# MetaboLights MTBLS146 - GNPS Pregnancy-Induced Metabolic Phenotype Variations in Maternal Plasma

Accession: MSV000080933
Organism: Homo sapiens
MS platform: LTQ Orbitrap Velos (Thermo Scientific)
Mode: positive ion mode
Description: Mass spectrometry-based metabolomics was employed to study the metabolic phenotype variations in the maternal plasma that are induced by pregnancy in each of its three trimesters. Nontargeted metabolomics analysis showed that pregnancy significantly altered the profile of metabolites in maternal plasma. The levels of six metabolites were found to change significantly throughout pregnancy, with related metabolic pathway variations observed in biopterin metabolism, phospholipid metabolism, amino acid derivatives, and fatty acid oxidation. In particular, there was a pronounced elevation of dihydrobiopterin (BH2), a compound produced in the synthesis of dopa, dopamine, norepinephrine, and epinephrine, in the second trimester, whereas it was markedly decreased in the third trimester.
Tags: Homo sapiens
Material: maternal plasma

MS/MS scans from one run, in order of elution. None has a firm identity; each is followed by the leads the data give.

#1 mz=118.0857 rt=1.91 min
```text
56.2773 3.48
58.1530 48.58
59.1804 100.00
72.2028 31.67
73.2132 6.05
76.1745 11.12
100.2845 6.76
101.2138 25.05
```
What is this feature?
Best ion formula, uncertain: C5H12NO2+. A better scan would help confirm this. Some main peaks are unassigned, so the spectrum may be mixed.

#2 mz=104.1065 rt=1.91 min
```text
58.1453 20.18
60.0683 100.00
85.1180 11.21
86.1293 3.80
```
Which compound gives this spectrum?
The ion is C5H14NO+. A better scan would help confirm this. Some main peaks are unassigned, so the spectrum may be mixed.

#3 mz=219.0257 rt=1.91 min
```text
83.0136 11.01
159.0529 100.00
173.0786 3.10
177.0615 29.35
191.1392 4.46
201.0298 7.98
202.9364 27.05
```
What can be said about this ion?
Reads as inorganic or metal-containing ion. A better scan would help confirm this. Estimated probability 0.78.

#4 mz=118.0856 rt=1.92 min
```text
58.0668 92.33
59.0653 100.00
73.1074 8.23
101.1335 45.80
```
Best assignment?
The ion is C5H12NO2+. A better scan would help confirm this. Some main peaks are unassigned, so the spectrum may be mixed.

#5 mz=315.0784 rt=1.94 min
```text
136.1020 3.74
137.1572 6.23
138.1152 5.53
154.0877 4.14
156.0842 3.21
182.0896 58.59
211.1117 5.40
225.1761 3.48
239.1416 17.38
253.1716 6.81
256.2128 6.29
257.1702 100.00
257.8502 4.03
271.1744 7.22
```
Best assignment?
Best ion formula, uncertain: C10H16N2NaO8+. A better scan would help confirm this. Some main peaks are unassigned, so the spectrum may be mixed.

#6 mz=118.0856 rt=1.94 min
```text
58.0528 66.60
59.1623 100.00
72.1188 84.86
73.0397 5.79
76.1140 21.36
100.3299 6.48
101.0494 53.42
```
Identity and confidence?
Best ion formula, uncertain: C5H12NO2+. A better scan would help confirm this. Some main peaks are unassigned, so the spectrum may be mixed.

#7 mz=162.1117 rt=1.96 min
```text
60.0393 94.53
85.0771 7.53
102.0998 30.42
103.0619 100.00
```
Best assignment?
Best ion formula, uncertain: C7H16NO3+. A better scan would help confirm this. Some main peaks are unassigned, so the spectrum may be mixed.

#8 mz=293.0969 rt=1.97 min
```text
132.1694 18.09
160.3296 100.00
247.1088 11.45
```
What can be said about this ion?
The ion is C10H17N2O8+. A better scan would help confirm this. Some main peaks are unassigned, so the spectrum may be mixed.

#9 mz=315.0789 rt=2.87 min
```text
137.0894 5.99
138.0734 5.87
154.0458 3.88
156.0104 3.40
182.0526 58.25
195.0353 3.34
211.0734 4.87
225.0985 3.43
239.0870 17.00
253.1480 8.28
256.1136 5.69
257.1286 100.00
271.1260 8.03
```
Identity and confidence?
Best ion formula, uncertain: C10H16N2NaO8+. A better scan would help confirm this. Some main peaks are unassigned, so the spectrum may be mixed.

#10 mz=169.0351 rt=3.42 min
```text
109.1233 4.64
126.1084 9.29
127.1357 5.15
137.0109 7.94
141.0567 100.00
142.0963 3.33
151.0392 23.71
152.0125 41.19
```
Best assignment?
Best ion formula, uncertain: C5H5N4O3+. A better scan would help confirm this. Some main peaks are unassigned, so the spectrum may be mixed.

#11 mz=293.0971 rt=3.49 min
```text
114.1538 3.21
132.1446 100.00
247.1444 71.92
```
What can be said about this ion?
Best ion formula, uncertain: C10H17N2O8+. Another ion of the same compound would help confirm this. Some main peaks are unassigned, so the spectrum may be mixed.

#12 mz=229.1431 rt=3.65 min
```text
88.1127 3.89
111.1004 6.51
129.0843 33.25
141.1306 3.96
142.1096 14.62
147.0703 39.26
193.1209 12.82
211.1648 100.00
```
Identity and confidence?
The ion is C12H21O4+. A better scan would help confirm this. Some main peaks are unassigned, so the spectrum may be mixed.

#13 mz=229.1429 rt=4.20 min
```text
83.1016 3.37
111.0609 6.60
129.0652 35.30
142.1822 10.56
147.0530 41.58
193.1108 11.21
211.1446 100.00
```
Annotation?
Best ion formula, uncertain: C12H21O4+. A better scan would help confirm this. Some main peaks are unassigned, so the spectrum may be mixed.

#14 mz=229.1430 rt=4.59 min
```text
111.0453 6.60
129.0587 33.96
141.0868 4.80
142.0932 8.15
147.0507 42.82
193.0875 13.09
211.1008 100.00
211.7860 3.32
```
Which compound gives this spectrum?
Best ion formula, uncertain: C12H21O4+. A better scan would help confirm this. Some main peaks are unassigned, so the spectrum may be mixed.

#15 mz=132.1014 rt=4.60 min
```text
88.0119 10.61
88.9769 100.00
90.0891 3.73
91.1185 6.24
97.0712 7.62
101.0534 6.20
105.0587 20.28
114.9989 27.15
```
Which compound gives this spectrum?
The ion is C6H14NO2+. A better scan would help confirm this. Some main peaks are unassigned, so the spectrum may be mixed.

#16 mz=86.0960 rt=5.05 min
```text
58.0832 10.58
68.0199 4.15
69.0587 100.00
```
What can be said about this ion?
Best ion formula, uncertain: C5H12N+. A better scan would help confirm this.

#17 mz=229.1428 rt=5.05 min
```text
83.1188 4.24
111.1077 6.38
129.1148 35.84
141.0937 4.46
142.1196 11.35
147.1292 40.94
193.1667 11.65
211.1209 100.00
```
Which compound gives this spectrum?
The ion is C12H21O4+. A better scan would help confirm this. Some main peaks are unassigned, so the spectrum may be mixed.

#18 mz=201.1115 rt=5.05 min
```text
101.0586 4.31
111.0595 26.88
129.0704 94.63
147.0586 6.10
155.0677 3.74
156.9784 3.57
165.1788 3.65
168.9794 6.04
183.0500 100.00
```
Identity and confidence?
Best ion formula, uncertain: C10H17O4+. A better scan would help confirm this. Some main peaks are unassigned, so the spectrum may be mixed.

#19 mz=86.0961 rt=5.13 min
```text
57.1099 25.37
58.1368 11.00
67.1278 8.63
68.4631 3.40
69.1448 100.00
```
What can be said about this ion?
The ion is C5H12N+. A better scan would help confirm this. Some main peaks are unassigned, so the spectrum may be mixed.

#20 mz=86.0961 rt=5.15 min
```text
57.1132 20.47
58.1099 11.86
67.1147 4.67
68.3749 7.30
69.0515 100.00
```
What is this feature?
The ion is C5H12N+. A better scan would help confirm this. Some main peaks are unassigned, so the spectrum may be mixed.

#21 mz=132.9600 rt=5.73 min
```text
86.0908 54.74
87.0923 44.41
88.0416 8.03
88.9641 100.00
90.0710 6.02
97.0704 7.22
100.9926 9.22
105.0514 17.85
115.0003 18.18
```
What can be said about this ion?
Reads as inorganic or metal-containing ion. A better scan would help confirm this. Estimated probability 0.78.

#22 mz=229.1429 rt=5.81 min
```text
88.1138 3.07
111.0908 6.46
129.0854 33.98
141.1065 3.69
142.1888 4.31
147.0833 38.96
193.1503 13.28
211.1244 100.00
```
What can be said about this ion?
Best ion formula, uncertain: C12H21O4+. A better scan would help confirm this. Some main peaks are unassigned, so the spectrum may be mixed.

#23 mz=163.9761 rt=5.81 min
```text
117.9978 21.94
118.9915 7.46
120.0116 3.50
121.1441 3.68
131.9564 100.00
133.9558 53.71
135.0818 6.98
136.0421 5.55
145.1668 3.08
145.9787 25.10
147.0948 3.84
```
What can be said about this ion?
Reads as inorganic or metal-containing ion. A better scan would help confirm this. Estimated probability 0.73.

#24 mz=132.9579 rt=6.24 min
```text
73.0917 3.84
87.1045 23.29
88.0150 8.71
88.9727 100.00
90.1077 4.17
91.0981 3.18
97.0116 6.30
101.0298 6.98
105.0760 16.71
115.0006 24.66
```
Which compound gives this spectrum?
Reads as inorganic or metal-containing ion. A better scan would help confirm this. Estimated probability 0.69.

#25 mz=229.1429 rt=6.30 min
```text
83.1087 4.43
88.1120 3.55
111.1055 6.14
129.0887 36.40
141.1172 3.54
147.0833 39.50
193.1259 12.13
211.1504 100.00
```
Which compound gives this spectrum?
Best ion formula, uncertain: C12H21O4+. A better scan would help confirm this. Some main peaks are unassigned, so the spectrum may be mixed.

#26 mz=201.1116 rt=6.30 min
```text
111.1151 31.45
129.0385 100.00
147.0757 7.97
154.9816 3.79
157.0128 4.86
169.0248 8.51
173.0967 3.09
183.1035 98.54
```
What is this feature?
Best ion formula, uncertain: C10H17O4+. A better scan would help confirm this. Some main peaks are unassigned, so the spectrum may be mixed.

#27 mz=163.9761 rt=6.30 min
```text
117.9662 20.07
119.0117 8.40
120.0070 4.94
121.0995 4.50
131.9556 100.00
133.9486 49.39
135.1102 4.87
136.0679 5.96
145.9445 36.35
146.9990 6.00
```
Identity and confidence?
Reads as inorganic or metal-containing ion. A better scan would help confirm this. Estimated probability 0.73.

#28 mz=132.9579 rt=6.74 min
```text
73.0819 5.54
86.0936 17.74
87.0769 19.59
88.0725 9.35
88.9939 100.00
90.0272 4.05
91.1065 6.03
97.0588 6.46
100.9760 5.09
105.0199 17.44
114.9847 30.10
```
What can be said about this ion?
Reads as inorganic or metal-containing ion. A better scan would help confirm this. Estimated probability 0.77.

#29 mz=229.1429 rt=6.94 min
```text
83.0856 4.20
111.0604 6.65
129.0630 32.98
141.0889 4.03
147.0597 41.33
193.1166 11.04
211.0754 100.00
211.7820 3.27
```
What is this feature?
The ion is C12H21O4+. A better scan would help confirm this. Some main peaks are unassigned, so the spectrum may be mixed.
